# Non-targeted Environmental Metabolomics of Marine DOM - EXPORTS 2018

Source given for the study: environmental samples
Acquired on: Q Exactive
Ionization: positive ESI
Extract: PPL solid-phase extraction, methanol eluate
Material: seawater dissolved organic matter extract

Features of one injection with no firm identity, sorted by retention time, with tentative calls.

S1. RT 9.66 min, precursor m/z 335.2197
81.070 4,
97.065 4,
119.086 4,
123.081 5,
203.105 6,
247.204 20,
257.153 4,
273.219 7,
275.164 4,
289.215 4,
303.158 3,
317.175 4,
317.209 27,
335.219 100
C18H32NaO4+; most likely C18H32O4 as [M+Na]+. No structure assigned. Confidence 0.76.
Annotated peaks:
  335.219 C18H32NaO4+ precursor
  317.209 C18H30NaO3+ (loss of H2O)
  289.215 C17H30NaO2+ (loss of CH2O2)
  273.219 C17H30NaO+ (loss of CH2O3)
  247.204 C15H28NaO+ (loss of C3H4O3)
  119.086 C9H11+
  97.065 C6H9O+
  81.070 C6H9+

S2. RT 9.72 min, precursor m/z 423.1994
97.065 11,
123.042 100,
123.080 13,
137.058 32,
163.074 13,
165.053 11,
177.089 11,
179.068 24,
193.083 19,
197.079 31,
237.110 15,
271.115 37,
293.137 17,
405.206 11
C20H32NaO8+; most likely C20H32O8 as [M+Na]+. No structure assigned. Confidence 0.72.
Annotated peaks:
  293.137 C14H22NaO5+
  271.115 C11H20NaO6+
  237.110 C11H18NaO4+
  197.079 C8H14NaO4+
  193.083 C9H14NaO3+
  179.068 C8H12NaO3+
  177.089 C9H14NaO2+
  165.053 C7H10NaO3+
  163.074 C8H12NaO2+
  137.058 C6H10NaO2+
  123.042 C5H8NaO2+
  97.065 C6H9O+

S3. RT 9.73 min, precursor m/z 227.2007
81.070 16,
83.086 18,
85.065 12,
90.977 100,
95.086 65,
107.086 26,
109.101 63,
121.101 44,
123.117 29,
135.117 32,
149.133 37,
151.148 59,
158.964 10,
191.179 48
C14H27O2+; most likely C14H26O2 as [M+H]+. No structure assigned. Confidence 0.97.
Annotated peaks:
  191.179 C14H23+ (loss of 2 H2O)
  151.148 C11H19+ (loss of C3H8O2)
  149.133 C11H17+ (loss of C3H10O2)
  123.117 C9H15+
  121.101 C9H13+
  109.101 C8H13+
  107.086 C8H11+
  95.086 C7H11+
  85.065 C5H9O+
  83.086 C6H11+
  81.070 C6H9+

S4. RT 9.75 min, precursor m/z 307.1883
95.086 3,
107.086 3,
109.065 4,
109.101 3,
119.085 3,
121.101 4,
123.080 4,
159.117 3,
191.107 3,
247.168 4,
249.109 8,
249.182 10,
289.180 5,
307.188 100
C16H28NaO4+; most likely C16H28O4 as [M+Na]+. No structure assigned. Confidence 0.87.
Annotated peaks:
  307.188 C16H28NaO4+ precursor
  249.182 C14H26NaO2+ (loss of C2H2O2)
  249.109 C12H18NaO4+ (loss of C4H10)
  159.117 C12H15+
  121.101 C9H13+
  119.085 C9H11+
  109.101 C8H13+
  109.065 C7H9O+
  107.086 C8H11+
  95.086 C7H11+

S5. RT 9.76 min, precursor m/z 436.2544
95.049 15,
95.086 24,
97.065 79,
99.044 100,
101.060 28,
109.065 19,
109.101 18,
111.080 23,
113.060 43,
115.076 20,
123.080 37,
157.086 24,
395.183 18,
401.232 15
C20H38NO9+; most likely C20H34O9 as [M+NH4]+. No structure assigned. Confidence 0.85.
Annotated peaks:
  157.086 C8H13O3+
  115.076 C6H11O2+
  113.060 C6H9O2+
  111.080 C7H11O+
  109.101 C8H13+
  109.065 C7H9O+
  101.060 C5H9O2+
  99.044 C5H7O2+
  97.065 C6H9O+
  95.086 C7H11+
  95.049 C6H7O+

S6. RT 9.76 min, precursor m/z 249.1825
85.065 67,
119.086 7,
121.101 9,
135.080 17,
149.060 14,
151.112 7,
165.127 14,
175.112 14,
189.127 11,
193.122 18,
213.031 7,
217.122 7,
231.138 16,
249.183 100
Ion formula probably C14H26NaO2+. A better scan would help confirm this.

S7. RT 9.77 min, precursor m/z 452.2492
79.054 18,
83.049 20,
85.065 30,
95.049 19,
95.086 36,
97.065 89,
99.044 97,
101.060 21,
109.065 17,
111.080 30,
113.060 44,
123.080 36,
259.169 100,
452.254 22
C20H38NO10+; most likely C20H34O10 as [M+NH4]+. No structure assigned. Confidence 0.73.
Annotated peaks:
  452.254 C20H38NO10+ precursor
  259.169 C17H23O2+
  113.060 C6H9O2+
  111.080 C7H11O+
  109.065 C7H9O+
  101.060 C5H9O2+
  99.044 C5H7O2+
  97.065 C6H9O+
  95.086 C7H11+
  95.049 C6H7O+
  85.065 C5H9O+
  83.049 C5H7O+
  79.054 C6H7+

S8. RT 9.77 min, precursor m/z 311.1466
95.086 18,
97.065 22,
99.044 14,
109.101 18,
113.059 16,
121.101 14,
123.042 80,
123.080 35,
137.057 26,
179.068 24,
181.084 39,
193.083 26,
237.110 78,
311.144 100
Fragments with one fitting formula: 121.101 C9H13+, 113.059 C6H9O2+, 109.101 C8H13+, 99.044 C5H7O2+, 97.065 C6H9O+, 95.086 C7H11+. Tentative formulas, best first: C14H24NaO6+ 0.18.

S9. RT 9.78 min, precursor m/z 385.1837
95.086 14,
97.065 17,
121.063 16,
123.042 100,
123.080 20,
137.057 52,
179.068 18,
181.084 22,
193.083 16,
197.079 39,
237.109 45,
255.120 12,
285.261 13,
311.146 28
Ion formula probably C17H30NaO8+. Confidence 0.62.
Annotated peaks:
  311.146 C14H24NaO6+ (loss of C3H6O2)
  255.120 C11H20NaO5+
  237.109 C11H18NaO4+
  197.079 C8H14NaO4+
  193.083 C9H14NaO3+
  181.084 C8H14NaO3+
  179.068 C8H12NaO3+
  137.057 C6H10NaO2+
  123.042 C5H8NaO2+
  121.063 C6H10NaO+
  97.065 C6H9O+
  95.086 C7H11+

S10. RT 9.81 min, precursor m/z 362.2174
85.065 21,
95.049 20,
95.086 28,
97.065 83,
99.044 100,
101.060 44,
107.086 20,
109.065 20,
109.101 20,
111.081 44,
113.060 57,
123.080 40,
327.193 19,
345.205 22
C17H32NO7+; most likely C17H28O7 as [M+NH4]+. No structure assigned. Confidence 0.83.
Annotated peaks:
  113.060 C6H9O2+
  111.081 C7H11O+
  109.101 C8H13+
  109.065 C7H9O+
  107.086 C8H11+
  101.060 C5H9O2+
  99.044 C5H7O2+
  97.065 C6H9O+
  95.086 C7H11+
  95.049 C6H7O+
  85.065 C5H9O+

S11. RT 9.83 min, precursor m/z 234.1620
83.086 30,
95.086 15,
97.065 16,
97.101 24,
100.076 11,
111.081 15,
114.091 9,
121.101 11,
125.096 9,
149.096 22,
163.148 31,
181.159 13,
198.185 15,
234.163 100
Ion formula probably C12H25ClNO+. Confidence 0.79.
Annotated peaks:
  234.163 C12H25ClNO+ precursor
  198.185 C12H24NO+ (loss of HCl)
  125.096 C8H13O+
  121.101 C9H13+
  114.091 C6H12NO+
  111.081 C7H11O+
  100.076 C5H10NO+
  97.101 C7H13+
  97.065 C6H9O+
  95.086 C7H11+
  83.086 C6H11+

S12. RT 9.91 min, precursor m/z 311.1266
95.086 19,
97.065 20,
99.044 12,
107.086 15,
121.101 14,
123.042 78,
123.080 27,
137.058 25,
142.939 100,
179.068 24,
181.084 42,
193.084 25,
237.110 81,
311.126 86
Fragments with one fitting formula: 121.101 C9H13+, 107.086 C8H11+, 99.044 C5H7O2+, 97.065 C6H9O+, 95.086 C7H11+.

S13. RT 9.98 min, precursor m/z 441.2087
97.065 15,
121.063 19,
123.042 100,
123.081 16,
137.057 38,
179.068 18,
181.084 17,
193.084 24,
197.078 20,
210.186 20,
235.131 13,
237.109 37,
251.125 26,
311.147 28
Fragments with one fitting formula: 97.065 C6H9O+. Tentative formulas, best first: C20H34NaO9+ 0.18.

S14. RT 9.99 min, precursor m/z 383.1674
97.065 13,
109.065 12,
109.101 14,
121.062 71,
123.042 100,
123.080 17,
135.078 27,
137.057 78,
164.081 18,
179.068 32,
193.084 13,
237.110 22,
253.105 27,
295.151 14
Mass differences fit C6H10O4 to 237.110. Fragments with one fitting formula: 109.101 C8H13+, 109.065 C7H9O+, 97.065 C6H9O+. Tentative formulas, best first: C17H28NaO8+ 0.30.

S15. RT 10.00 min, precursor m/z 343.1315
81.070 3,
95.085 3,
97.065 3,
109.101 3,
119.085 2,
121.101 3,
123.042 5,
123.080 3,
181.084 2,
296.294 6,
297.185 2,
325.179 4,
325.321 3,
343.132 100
Fragments with one fitting formula: 121.101 C9H13+, 119.085 C9H11+, 109.101 C8H13+, 97.065 C6H9O+, 95.085 C7H11+, 81.070 C6H9+.

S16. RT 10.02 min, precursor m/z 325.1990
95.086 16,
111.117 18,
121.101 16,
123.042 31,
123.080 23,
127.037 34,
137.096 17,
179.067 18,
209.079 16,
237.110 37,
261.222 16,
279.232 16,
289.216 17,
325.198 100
C16H30NaO5+; most likely C16H30O5 as [M+Na]+. No structure assigned. A better scan would help confirm this. Confidence 0.85.
Annotated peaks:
  325.198 C16H30NaO5+ precursor
  237.110 C11H18NaO4+ (loss of C5H12O)
  209.079 C9H14NaO4+
  179.067 C8H12NaO3+
  137.096 C9H13O+
  127.037 C4H8NaO3+
  123.042 C5H8NaO2+
  121.101 C9H13+
  111.117 C8H15+
  95.086 C7H11+

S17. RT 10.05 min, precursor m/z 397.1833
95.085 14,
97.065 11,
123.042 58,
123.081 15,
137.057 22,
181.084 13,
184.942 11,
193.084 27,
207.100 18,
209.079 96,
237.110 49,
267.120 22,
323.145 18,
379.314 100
Fragments with one fitting formula: 97.065 C6H9O+, 95.085 C7H11+.

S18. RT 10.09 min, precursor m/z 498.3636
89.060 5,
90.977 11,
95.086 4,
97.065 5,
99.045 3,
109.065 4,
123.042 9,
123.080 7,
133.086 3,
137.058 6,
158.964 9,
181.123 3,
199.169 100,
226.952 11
Tentatively CCCCCCCCCC(=O)OCCOCCOCCOCCOCCOCCOCCO (C24H48O9, [M+NH4]+). Likely class: Fatty Acyls. Confidence 0.56.
Annotated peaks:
  199.169 C12H23O2+
  97.065 C6H9O+
  95.086 C7H11+
  89.060 C4H9O2+
Candidates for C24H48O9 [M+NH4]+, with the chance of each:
  CCCCCCCCCC(=O)OCCOCCOCCOCCOCCOCCOCCO: 0.56
  something else: 0.44

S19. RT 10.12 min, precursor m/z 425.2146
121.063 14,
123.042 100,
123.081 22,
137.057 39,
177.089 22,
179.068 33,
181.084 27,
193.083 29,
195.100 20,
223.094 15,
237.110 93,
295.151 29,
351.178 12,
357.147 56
C20H34NaO8+; most likely C20H34O8 as [M+Na]+. No structure assigned. Confidence 0.71.
Annotated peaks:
  351.178 C17H28NaO6+ (loss of C3H6O2)
  295.151 C14H24NaO5+
  237.110 C11H18NaO4+
  223.094 C10H16NaO4+
  195.100 C9H16NaO3+
  193.083 C9H14NaO3+
  181.084 C8H14NaO3+
  179.068 C8H12NaO3+
  177.089 C9H14NaO2+
  137.057 C6H10NaO2+
  123.042 C5H8NaO2+
  121.063 C6H10NaO+

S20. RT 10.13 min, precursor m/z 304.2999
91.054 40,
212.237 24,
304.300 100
[M]+ of C21H38N: Benzododecinium, CCCCCCCCCCCC[N+](C)(C)Cc1ccccc1, or an isomer much like it. Likely class: Benzene and substituted derivatives. Confidence 0.97.
Annotated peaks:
  304.300 C21H38N+ precursor
  212.237 C14H30N+ (loss of C7H8)
  91.054 C7H7+
Candidates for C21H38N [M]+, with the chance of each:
  Benzododecinium, CCCCCCCCCCCC[N+](C)(C)Cc1ccccc1: 0.97
  something else: 0.03

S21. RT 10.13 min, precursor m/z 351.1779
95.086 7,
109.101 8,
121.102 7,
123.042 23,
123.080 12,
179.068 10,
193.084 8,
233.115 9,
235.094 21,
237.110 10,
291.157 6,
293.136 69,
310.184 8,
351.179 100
C17H28NaO6+; most likely C17H28O6 as [M+Na]+. No structure assigned. A better scan would help confirm this. Confidence 0.81.
Annotated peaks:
  351.179 C17H28NaO6+ precursor
  293.136 C14H22NaO5+ (loss of C3H6O)
  291.157 C15H24NaO4+ (loss of C2H4O2)
  237.110 C11H18NaO4+
  235.094 C11H16NaO4+
  233.115 C12H18NaO3+
  193.084 C9H14NaO3+
  179.068 C8H12NaO3+
  123.042 C5H8NaO2+
  121.102 C9H13+
  109.101 C8H13+
  95.086 C7H11+

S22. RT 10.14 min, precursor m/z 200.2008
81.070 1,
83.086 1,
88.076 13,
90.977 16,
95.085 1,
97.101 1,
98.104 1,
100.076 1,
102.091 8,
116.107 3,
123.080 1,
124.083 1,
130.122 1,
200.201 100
The ion is C12H26NO+. Confidence 1.00.
Annotated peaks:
  200.201 C12H26NO+ precursor
  130.122 C7H16NO+ (loss of C5H10)
  116.107 C6H14NO+ (loss of C6H12)
  102.091 C5H12NO+ (loss of C7H14)
  100.076 C5H10NO+
  97.101 C7H13+
  95.085 C7H11+
  88.076 C4H10NO+
  83.086 C6H11+
  81.070 C6H9+

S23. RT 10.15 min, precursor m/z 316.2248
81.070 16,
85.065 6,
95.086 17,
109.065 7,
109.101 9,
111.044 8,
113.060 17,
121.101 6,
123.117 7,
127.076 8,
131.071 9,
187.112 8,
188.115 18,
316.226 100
The ion is C18H31NNaO2+. Another ion of the same compound would help confirm this. Confidence 0.97.
Annotated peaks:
  316.226 C18H31NNaO2+ precursor
  127.076 C7H11O2+
  123.117 C9H15+
  121.101 C9H13+
  113.060 C6H9O2+
  111.044 C6H7O2+
  109.101 C8H13+
  109.065 C7H9O+
  95.086 C7H11+
  85.065 C5H9O+
  81.070 C6H9+

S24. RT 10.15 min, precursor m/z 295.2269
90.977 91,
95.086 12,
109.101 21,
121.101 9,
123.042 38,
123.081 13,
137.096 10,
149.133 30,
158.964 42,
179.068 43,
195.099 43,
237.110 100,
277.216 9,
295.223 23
Ion formula probably C18H31O3+. Some main peaks are unassigned, so the spectrum may be mixed.

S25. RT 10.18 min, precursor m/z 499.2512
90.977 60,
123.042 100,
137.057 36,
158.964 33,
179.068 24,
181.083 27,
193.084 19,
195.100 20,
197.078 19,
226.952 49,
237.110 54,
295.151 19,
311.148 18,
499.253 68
Ion formula probably C23H40NaO10+. Confidence 0.75.
Annotated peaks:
  499.253 C23H40NaO10+ precursor
  311.148 C16H23O6+
  295.151 C14H24NaO5+
  237.110 C11H18NaO4+
  197.078 C8H14NaO4+
  195.100 C9H16NaO3+
  193.084 C9H14NaO3+
  181.083 C8H14NaO3+
  179.068 C8H12NaO3+
  137.057 C6H10NaO2+
  123.042 C5H8NaO2+

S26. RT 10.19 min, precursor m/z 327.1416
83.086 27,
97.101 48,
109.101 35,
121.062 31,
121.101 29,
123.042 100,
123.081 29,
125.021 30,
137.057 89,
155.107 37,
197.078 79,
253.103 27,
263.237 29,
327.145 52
Fragments with one fitting formula: 155.107 C9H15O2+, 121.101 C9H13+, 109.101 C8H13+, 97.101 C7H13+, 83.086 C6H11+. Tentative formulas, best first: C14H24NaO7+ 0.14.

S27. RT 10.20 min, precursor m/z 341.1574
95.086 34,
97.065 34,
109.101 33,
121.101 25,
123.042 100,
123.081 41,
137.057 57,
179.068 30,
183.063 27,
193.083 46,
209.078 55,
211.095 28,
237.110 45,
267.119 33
Fragments with one fitting formula: 121.101 C9H13+, 109.101 C8H13+, 97.065 C6H9O+, 95.086 C7H11+. Tentative formulas, best first: C15H26NaO7+ 0.36.

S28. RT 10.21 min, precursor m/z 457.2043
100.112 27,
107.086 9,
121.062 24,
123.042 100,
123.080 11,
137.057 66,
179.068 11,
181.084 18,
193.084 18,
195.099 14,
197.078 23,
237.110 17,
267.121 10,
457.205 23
C20H34NaO10+; most likely C20H34O10 as [M+Na]+. No structure assigned. Confidence 0.86.
Annotated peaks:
  457.205 C20H34NaO10+ precursor
  267.121 C12H20NaO5+
  237.110 C11H18NaO4+
  197.078 C8H14NaO4+
  195.099 C9H16NaO3+
  193.084 C9H14NaO3+
  181.084 C8H14NaO3+
  179.068 C8H12NaO3+
  137.057 C6H10NaO2+
  123.042 C5H8NaO2+
  121.062 C6H10NaO+
  107.086 C8H11+

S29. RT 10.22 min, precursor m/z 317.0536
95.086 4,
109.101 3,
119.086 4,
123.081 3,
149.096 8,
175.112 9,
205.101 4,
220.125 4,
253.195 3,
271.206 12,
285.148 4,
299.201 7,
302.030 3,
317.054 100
Fragments with one fitting formula: 109.101 C8H13+, 95.086 C7H11+.
